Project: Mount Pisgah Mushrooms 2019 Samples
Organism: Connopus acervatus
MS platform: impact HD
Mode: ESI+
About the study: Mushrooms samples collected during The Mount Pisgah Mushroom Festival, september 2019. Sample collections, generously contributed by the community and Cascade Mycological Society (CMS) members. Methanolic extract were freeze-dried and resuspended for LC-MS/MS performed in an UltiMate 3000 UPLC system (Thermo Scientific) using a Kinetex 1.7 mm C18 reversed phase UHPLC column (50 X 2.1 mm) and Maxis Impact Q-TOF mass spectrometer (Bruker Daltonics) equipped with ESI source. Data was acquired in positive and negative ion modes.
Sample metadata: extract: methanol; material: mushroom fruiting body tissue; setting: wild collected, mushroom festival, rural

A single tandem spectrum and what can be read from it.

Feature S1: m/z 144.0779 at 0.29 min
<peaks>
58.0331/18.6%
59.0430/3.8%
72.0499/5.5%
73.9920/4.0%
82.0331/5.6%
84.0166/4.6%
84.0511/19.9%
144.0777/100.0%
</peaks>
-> Tentative composition C5H10N3O2+. This scan alone may not settle the call.
